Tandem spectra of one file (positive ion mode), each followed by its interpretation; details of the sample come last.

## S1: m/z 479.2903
strong (>30%): 477.2757 479.2898 [C29H39N2O4+ (precursor)]
medium (5-30%): 79.0547 [C6H7+] 105.0702 [C8H9+] 107.0494 [C7H7O+] 109.1012 [C8H13+] 121.1015 [C9H13+] 122.0602 [C7H8NO+] 123.0447 [C7H7O2+] 131.0861 [C10H11+] 139.0864 [C7H11N2O+] 140.0711 [C7H10NO2+] 143.0858 [C11H11+] 157.0988 165.0662 [C8H9N2O2+] 166.0496 [C8H8NO3+] 183.0766 [C8H11N2O3+] 461.2780 [C29H37N2O3+]
Call: Likely formula C29H38N2O4 ([M+H]+, ion C29H39N2O4+). (p = 0.99). Observed at 17.6 min.
Structure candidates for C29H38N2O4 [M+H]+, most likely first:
  Ikarugamycin, CCC1C(C)CC2C1C=CC1C3CC=CC(=O)NCCCC4NC(=O)C(=C(O)C=CC3CC12)C4=O: 0.46
  pactamide C, CCC1CC2CC3C=CC=CC(=O)NCCCC4NC(=O)C(=C4O)C(=O)C=CC=CCC3C2C1C: 0.09
  none of these: 0.45

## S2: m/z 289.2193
strong (>30%): 257.1931 [C15H29OS+]
medium (5-30%): 81.0699 [C6H9+] 83.0853 [C6H11+] 93.0700 [C7H9+] 95.0854 [C7H11+] 97.1016 [C7H13+] 109.1013 [C8H13+] 135.1153 229.1973 [C14H29S+] 258.1974 289.2191 [C16H33O2S+ (precursor)]
weak (<5%): 69.0697 [C5H9+] 191.1792 [C14H23+]
Call: Best ion formula, uncertain: C16H33O2S+. (p = 0.64). Observed at 17.0 min.
Structure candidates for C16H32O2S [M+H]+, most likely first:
  COC(=O)CCCCCCCCCCCCCCS (in silico): 0.14
  none of these: 0.86

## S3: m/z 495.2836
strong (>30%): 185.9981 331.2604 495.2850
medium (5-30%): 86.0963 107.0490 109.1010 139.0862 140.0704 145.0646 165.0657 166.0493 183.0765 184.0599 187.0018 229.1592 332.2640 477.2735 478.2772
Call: Best ion formula, uncertain: C29H39N2O5+. This scan alone may not settle the call. Observed at 16.9 min.

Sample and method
Organism: Pseudoalteromonas
Mass spectrometer: impact II
Study design: Reference dataset of bacterial culture extracts contributed to the microbeMASST library. It includes Burkholderia thailandensis isolates grown in culture and Vibrio coralliilyticus and Pseudoalteromonas strains isolated from coral. Culture medium blanks are included.
Preparation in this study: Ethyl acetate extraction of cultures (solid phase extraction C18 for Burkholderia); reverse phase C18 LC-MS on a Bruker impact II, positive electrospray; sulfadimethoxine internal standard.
Run details: extract: dried (lyophilized) material; material: bacterial culture from coral isolate
Tags: microbeMAAST, Burkholderia, Virbrio
